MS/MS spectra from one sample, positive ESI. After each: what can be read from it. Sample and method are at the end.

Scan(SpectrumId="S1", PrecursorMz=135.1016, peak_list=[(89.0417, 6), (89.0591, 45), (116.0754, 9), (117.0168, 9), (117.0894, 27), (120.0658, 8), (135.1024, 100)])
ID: Ion C6H15O3+, likely [M+H]+ of C6H14O3; structure open. RT 52 s.

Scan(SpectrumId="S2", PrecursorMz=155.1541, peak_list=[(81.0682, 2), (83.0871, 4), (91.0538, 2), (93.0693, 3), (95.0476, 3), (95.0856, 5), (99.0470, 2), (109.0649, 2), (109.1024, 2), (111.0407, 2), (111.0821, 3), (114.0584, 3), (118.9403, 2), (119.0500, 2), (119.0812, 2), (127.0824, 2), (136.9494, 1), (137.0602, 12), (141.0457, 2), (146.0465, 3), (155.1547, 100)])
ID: Small ions: 95.0856 C7H11+. No confident formula. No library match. RT 103 s.

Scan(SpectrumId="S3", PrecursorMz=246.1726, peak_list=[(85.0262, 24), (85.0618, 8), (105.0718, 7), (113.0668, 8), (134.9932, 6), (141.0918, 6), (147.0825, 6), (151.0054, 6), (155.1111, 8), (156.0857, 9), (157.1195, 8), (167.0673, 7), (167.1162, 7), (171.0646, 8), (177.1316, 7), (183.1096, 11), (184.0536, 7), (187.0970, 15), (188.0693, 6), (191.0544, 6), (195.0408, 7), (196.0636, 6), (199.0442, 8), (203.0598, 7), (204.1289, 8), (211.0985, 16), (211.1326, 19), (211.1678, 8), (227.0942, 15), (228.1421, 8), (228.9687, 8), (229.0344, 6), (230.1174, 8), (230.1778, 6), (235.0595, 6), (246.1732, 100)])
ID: Small ions: 141.0918 C8H13O2+. No confident formula. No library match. RT 110 s.

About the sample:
Organism listed for the study: Homo sapiens
MS platform: maXis
Preparation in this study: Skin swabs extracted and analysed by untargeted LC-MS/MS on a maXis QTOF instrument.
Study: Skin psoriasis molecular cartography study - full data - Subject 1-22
